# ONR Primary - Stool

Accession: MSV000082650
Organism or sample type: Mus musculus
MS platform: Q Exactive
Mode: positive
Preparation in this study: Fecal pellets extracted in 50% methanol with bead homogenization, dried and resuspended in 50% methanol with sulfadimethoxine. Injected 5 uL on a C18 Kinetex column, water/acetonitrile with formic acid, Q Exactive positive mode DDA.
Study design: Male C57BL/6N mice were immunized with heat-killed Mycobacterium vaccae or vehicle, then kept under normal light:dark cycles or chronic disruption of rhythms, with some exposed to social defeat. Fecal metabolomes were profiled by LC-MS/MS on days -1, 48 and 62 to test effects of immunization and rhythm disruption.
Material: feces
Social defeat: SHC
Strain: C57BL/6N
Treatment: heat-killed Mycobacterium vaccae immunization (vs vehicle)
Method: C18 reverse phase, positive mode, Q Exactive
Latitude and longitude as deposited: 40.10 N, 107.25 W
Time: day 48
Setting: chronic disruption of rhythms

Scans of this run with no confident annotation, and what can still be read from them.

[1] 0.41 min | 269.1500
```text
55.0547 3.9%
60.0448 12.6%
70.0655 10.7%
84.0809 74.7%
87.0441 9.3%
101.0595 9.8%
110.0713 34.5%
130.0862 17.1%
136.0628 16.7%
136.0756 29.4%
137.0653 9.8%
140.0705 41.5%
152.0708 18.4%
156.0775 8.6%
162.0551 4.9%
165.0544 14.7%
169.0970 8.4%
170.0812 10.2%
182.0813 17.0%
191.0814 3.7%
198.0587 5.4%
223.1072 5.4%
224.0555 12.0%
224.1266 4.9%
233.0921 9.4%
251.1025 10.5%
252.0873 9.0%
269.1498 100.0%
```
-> Low-mass fragments fit 170.0812 C8H12NO3+, 152.0708 C8H10NO2+, 140.0705 C7H10NO2+, 136.0756 C8H10NO+, 130.0862 C6H12NO2+, 110.0713 C5H8N3+, 87.0441 C4H7O2+, 84.0809 C5H10N+, 70.0655 C4H8N+, 60.0448 C2H6NO+, 55.0547 C4H7+. Commonly read as 136.0756 (tyrosine immonium), 110.0713 (histidine immonium), 84.0809 (lysine or pipecolate immonium), though other structures fit. No confident formula. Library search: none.

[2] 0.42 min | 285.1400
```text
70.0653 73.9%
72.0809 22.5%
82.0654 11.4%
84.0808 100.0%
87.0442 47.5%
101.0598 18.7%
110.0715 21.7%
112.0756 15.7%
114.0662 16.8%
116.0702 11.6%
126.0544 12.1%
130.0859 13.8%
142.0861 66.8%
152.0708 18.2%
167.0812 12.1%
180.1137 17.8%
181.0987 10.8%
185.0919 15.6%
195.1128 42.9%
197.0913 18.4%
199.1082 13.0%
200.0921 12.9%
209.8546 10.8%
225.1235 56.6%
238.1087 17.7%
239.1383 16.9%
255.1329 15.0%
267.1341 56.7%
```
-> Low-mass fragments fit 152.0708 C8H10NO2+, 142.0861 C7H12NO2+, 116.0702 C5H10NO2+, 112.0756 C6H10NO+, 110.0715 C5H8N3+, 84.0808 C5H10N+, 82.0654 C5H8N+, 72.0809 C4H10N+, 70.0653 C4H8N+. Commonly read as 110.0715 (histidine immonium), 84.0808 (lysine or pipecolate immonium), 70.0653 (proline immonium), though other structures fit. No confident formula. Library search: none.

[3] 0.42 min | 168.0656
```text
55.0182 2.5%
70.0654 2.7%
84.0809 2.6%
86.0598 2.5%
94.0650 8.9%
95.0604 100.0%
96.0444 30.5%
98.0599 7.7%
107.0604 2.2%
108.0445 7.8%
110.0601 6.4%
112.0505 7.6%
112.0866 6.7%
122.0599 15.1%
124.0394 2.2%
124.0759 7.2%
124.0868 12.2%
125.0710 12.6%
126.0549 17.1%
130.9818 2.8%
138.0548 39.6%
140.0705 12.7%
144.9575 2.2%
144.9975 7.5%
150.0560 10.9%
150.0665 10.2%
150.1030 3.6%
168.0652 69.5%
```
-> Best ion formula, uncertain: C8H10NO3+.

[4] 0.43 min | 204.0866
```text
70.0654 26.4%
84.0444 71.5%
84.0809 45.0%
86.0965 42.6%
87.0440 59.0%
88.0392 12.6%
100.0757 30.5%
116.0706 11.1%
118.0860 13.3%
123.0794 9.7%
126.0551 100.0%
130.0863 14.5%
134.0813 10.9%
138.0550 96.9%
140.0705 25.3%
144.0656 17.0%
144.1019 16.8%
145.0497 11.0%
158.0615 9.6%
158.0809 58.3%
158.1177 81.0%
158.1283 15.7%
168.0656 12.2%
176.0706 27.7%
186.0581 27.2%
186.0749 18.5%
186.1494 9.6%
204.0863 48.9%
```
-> Likely formula C8H13NO5 ([M+H]+, ion C8H14NO5+). Estimated probability 0.82.
Annotated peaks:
  70.0654 C4H8N+
  84.0444 C4H6NO+
  84.0809 C5H10N+
  86.0965 C5H12N+
  87.0440 C4H7O2+
  88.0392 C3H6NO2+
  100.0757 C5H10NO+
  116.0706 C5H10NO2+ loss of C3H4O3
  118.0860 C5H12NO2+ loss of C3H2O3
  126.0551 C6H8NO2+ loss of C2H6O3
  130.0863 C6H12NO2+ loss of C2H2O3
  134.0813 C5H12NO3+ loss of C3H2O2
  138.0550 C7H8NO2+ loss of CH6O3
  140.0705 C7H10NO2+ loss of CH2O2 + H2O
  144.0656 C6H10NO3+ loss of C2H4O2
  145.0497 C6H9O4+ loss of C2H5NO
  158.0809 C7H12NO3+ loss of CH2O2
  168.0656 C8H10NO3+ loss of 2 H2O
  204.0863 C8H14NO5+ (precursor)
Candidates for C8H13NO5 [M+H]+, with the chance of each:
  N2-Acetyl-aminoadipate, CC(=O)NC(CCCC(=O)O)C(=O)O: 0.07
  2-(propanoylamino)pentanedioic acid, CCC(=O)NC(CCC(=O)O)C(=O)O: 0.05
  other: 0.88

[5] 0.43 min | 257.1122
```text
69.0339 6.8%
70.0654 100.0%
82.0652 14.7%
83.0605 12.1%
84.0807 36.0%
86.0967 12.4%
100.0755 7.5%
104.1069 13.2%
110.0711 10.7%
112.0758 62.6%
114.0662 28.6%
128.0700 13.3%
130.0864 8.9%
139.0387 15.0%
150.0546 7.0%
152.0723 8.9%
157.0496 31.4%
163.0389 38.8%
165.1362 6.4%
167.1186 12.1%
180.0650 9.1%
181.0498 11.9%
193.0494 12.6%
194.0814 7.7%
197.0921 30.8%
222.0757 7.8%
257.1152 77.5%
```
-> Precursor loses C2H4O2 to 197.0921, C5H7NO3 to 128.0700. Low-mass fragments fit 167.1186 C9H15N2O+, 157.0496 C7H9O4+, 130.0864 C6H12NO2+, 114.0662 C4H8N3O+, 112.0758 C6H10NO+, 110.0711 C5H8N3+, 104.1069 C5H14NO+, 100.0755 C5H10NO+, 86.0967 C5H12N+, 84.0807 C5H10N+, 83.0605 C4H7N2+, 82.0652 C5H8N+, 70.0654 C4H8N+, 69.0339 C4H5O+. Commonly read as 84.0807 (lysine or pipecolate immonium), 70.0654 (proline immonium), though other structures fit. Formula candidates: C11H17N2O5+ (87% of fragment height). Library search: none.

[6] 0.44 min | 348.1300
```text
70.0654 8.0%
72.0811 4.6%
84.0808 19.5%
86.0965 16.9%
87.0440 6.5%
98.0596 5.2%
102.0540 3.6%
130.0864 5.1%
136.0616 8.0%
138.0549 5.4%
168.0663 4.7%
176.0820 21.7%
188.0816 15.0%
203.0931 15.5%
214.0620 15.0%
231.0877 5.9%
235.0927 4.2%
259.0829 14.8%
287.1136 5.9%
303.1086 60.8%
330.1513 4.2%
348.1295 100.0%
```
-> Precursor loses CH3NO to 303.1086. Low-mass fragments fit 138.0549 C7H8NO2+, 136.0616 C5H6N5+, 130.0864 C6H12NO2+, 87.0440 C4H7O2+, 86.0965 C5H12N+, 84.0808 C5H10N+, 72.0811 C4H10N+, 70.0654 C4H8N+. Commonly read as 86.0965 (leucine or isoleucine immonium), 84.0808 (lysine or pipecolate immonium), though other structures fit. Formula candidates: C15H18N5O5+ (90% of fragment height). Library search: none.

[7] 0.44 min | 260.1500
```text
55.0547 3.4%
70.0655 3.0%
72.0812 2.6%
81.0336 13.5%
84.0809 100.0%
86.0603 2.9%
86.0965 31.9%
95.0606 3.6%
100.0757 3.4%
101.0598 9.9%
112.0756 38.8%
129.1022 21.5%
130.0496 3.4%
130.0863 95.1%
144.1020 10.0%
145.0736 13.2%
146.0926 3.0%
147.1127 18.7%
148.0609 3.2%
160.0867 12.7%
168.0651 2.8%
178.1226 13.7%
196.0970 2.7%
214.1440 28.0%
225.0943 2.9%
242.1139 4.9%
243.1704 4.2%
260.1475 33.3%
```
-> Best ion formula, uncertain: C12H22NO5+. Estimated probability 0.74.
Annotated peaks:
  81.0336 C5H5O+
  84.0809 C5H10N+
  86.0965 C5H12N+
  101.0598 C5H9O2+
  112.0756 C6H10NO+
  130.0863 C6H12NO2+
  144.1020 C7H14NO2+
  178.1226 C11H16NO+ loss of CH6O4
  214.1440 C11H20NO3+ loss of CH2O2
  260.1475 C12H22NO5+ (precursor)

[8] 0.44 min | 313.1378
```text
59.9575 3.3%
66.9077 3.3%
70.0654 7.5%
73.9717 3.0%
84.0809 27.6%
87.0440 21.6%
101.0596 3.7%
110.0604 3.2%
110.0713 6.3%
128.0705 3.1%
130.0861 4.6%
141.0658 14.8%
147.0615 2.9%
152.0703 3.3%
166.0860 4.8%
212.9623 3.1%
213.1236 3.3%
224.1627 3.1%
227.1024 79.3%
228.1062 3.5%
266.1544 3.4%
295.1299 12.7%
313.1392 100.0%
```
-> Best ion formula, uncertain: C14H21N2O6+. Estimated probability 0.64.
Annotated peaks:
  70.0654 C4H8N+
  84.0809 C5H10N+
  87.0440 C4H7O2+
  101.0596 C5H9O2+
  110.0604 C6H8NO+
  130.0861 C6H12NO2+
  141.0658 C6H9N2O2+
  152.0703 C8H10NO2+
  166.0860 C9H12NO2+
  213.1236 C10H17N2O3+
  227.1024 C10H15N2O4+ loss of C4H6O2
  295.1299 C14H19N2O5+ loss of H2O
  313.1392 C14H21N2O6+ (precursor)

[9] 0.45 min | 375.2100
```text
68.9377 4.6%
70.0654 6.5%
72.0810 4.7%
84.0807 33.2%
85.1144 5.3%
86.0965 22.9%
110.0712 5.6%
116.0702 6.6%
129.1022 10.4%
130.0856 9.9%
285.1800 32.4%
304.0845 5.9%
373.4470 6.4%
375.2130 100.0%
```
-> Low-mass fragments fit 129.1022 C6H13N2O+, 116.0702 C5H10NO2+, 110.0712 C5H8N3+, 86.0965 C5H12N+, 84.0807 C5H10N+, 72.0810 C4H10N+, 70.0654 C4H8N+. Commonly read as 110.0712 (histidine immonium), 86.0965 (leucine or isoleucine immonium), 84.0807 (lysine or pipecolate immonium), though other structures fit. No confident formula. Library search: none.

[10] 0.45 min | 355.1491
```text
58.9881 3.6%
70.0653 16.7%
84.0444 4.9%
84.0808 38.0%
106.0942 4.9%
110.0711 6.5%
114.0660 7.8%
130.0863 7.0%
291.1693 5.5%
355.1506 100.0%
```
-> Low-mass fragments fit 130.0863 C6H12NO2+, 114.0660 C4H8N3O+, 110.0711 C5H8N3+, 84.0808 C5H10N+, 84.0444 C4H6NO+, 70.0653 C4H8N+. Commonly read as 110.0711 (histidine immonium), 84.0808 (lysine or pipecolate immonium), 70.0653 (proline immonium), though other structures fit. No confident formula. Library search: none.

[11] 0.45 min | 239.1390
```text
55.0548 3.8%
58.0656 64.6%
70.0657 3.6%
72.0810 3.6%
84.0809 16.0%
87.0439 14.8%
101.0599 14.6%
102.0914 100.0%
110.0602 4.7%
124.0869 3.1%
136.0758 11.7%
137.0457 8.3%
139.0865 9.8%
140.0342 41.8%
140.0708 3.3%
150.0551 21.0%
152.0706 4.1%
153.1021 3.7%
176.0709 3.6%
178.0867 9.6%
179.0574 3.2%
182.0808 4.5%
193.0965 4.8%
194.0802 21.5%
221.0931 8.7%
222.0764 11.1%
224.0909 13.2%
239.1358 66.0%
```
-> Precursor loses C2H7N to 194.0802. Low-mass fragments fit 140.0342 C6H6NO3+, 139.0865 C7H11N2O+, 136.0758 C8H10NO+, 102.0914 C5H12NO+, 101.0599 C5H9O2+, 87.0439 C4H7O2+, 84.0809 C5H10N+, 58.0656 C3H8N+. Commonly read as 84.0809 (lysine or pipecolate immonium), though other structures fit. Formula candidates: C12H19N2O3+ (78% of fragment height). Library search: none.

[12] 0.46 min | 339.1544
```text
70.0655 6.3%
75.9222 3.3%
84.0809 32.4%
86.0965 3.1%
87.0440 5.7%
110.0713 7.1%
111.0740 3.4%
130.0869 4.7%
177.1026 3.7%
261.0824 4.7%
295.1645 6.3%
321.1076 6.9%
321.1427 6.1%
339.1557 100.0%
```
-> Tentatively Nicotine glucuronide, CN1CCCC1c1ccc[n+](C2OC(C(=O)[O-])C(O)C(O)C2O)c1 (C16H22N2O6, [M+H]+). Estimated probability 0.62.
Annotated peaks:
  70.0655 C4H8N+
  84.0809 C5H10N+
  86.0965 C5H12N+
  87.0440 C4H7O2+
  130.0869 C6H12NO2+
  177.1026 C10H13N2O+
  295.1645 C15H23N2O4+ loss of CO2
  339.1557 C16H23N2O6+ (precursor)
Candidates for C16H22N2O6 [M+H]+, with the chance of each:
  Nicotine glucuronide, CN1CCCC1c1ccc[n+](C2OC(C(=O)[O-])C(O)C(O)C2O)c1: 0.62
  other: 0.38

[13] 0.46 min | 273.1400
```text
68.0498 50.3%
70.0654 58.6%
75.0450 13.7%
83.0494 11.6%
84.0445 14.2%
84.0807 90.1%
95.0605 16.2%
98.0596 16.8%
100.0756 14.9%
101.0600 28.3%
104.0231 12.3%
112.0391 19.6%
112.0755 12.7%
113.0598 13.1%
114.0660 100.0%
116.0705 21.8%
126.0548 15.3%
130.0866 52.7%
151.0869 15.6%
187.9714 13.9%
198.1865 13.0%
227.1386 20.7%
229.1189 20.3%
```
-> Low-mass fragments fit 151.0869 C8H11N2O+, 130.0866 C6H12NO2+, 116.0705 C5H10NO2+, 100.0756 C5H10NO+, 95.0605 C5H7N2+, 84.0807 C5H10N+, 84.0445 C4H6NO+, 70.0654 C4H8N+, 68.0498 C4H6N+. Commonly read as 84.0807 (lysine or pipecolate immonium), 70.0654 (proline immonium), though other structures fit. No confident formula. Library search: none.

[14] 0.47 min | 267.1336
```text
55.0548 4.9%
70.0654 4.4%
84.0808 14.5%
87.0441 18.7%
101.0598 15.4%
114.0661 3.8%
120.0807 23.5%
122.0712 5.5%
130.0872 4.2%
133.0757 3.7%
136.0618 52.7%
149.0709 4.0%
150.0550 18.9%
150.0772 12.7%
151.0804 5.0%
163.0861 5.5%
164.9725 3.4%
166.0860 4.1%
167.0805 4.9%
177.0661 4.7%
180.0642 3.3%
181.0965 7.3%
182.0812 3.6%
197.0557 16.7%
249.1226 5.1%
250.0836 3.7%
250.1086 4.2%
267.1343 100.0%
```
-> Best ion formula, uncertain: C13H19N2O4+. Estimated probability 0.61.
Annotated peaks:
  55.0548 C4H7+
  70.0654 C4H8N+
  84.0808 C5H10N+
  87.0441 C4H7O2+
  101.0598 C5H9O2+
  120.0807 C8H10N+
  130.0872 C6H12NO2+
  133.0757 C8H9N2+
  149.0709 C8H9N2O+
  150.0550 C8H8NO2+
  163.0861 C9H11N2O+
  166.0860 C9H12NO2+
  167.0805 C8H11N2O2+
  177.0661 C9H9N2O2+ loss of C4H10O2
  181.0965 C9H13N2O2+ loss of C4H6O2
  182.0812 C9H12NO3+ loss of C4H7NO
  197.0557 C8H9N2O4+ loss of C5H10
  249.1226 C13H17N2O3+ loss of H2O
  267.1343 C13H19N2O4+ (precursor)

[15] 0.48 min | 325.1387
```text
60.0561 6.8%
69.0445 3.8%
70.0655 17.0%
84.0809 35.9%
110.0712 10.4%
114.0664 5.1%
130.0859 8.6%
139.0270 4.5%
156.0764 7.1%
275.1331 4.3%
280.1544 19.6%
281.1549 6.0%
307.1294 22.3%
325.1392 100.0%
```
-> Best ion formula, uncertain: C15H21N2O6+. This scan alone may not settle the call. Estimated probability 0.79.
Annotated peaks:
  69.0445 C3H5N2+
  70.0655 C4H8N+
  84.0809 C5H10N+
  130.0859 C6H12NO2+
  139.0270 C6H5NO3+•
  307.1294 C15H19N2O5+ loss of H2O
  325.1392 C15H21N2O6+ (precursor)

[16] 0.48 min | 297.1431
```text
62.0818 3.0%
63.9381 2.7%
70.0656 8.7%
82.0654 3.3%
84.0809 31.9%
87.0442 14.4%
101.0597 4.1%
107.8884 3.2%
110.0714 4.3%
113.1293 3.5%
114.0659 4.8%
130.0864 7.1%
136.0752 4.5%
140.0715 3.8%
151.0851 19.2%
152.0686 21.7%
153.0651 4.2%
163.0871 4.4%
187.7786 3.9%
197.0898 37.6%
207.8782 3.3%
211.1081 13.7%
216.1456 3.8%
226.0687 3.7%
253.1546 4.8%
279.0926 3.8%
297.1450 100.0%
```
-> Best ion formula, uncertain: C14H21N2O5+. This scan alone may not settle the call. Estimated probability 0.78.
Annotated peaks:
  70.0656 C4H8N+
  82.0654 C5H8N+
  84.0809 C5H10N+
  87.0442 C4H7O2+
  101.0597 C5H9O2+
  130.0864 C6H12NO2+
  136.0752 C8H10NO+
  140.0715 C7H10NO2+
  153.0651 C7H9N2O2+
  163.0871 C9H11N2O+
  211.1081 C10H15N2O3+ loss of C4H6O2
  253.1546 C13H21N2O3+ loss of CO2
  297.1450 C14H21N2O5+ (precursor)

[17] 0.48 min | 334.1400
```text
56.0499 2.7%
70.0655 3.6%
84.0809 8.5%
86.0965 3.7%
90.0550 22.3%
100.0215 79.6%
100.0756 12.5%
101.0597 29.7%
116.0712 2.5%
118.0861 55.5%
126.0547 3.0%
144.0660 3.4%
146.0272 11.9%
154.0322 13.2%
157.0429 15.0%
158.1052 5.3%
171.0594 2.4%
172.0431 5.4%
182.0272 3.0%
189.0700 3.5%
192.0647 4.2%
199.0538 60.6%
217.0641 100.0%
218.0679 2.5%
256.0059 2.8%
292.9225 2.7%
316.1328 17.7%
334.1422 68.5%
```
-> Low-mass fragments fit 118.0861 C5H12NO2+, 101.0597 C5H9O2+, 100.0756 C5H10NO+, 90.0550 C3H8NO2+, 84.0809 C5H10N+. No confident formula. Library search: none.

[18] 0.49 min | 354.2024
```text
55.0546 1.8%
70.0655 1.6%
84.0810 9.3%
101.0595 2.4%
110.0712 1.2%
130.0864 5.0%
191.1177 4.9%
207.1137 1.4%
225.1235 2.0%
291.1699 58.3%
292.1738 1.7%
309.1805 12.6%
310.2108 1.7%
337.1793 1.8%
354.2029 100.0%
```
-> Best ion formula, uncertain: C17H28N3O5+. Estimated probability 0.64.
Annotated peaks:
  84.0810 C5H10N+
  101.0595 C5H9O2+
  130.0864 C6H12NO2+
  191.1177 C11H15N2O+
  291.1699 C16H23N2O3+ loss of CH5NO2
  309.1805 C16H25N2O4+ loss of CH3NO
  354.2029 C17H28N3O5+ (precursor)

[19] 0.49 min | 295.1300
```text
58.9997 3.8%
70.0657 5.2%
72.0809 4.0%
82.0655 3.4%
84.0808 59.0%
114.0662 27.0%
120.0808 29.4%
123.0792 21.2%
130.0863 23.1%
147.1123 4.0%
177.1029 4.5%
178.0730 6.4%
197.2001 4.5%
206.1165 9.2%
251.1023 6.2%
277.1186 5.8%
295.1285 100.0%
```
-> Likely formula C14H18N2O5 ([M+H]+, ion C14H19N2O5+). Estimated probability 0.73.
Annotated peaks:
  70.0657 C4H8N+
  72.0809 C4H10N+
  82.0655 C5H8N+
  84.0808 C5H10N+
  120.0808 C8H10N+
  130.0863 C6H12NO2+
  147.1123 C6H15N2O2+
  177.1029 C10H13N2O+
  178.0730 C9H10N2O2+•
  251.1023 C12H15N2O4+ loss of C2H4O
  277.1186 C14H17N2O4+ loss of H2O
  295.1285 C14H19N2O5+ (precursor)
Candidates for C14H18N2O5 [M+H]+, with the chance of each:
  2-[(5-amino-1-carboxypentyl)carbamoyl]benzoic acid, NCCCCC(NC(=O)c1ccccc1C(=O)O)C(=O)O: 0.33
  2-[[(5S)-5-amino-5-carboxypentyl]carbamoyl]benzoic acid, NC(CCCCNC(=O)c1ccccc1C(=O)O)C(=O)O: 0.08
  other: 0.59
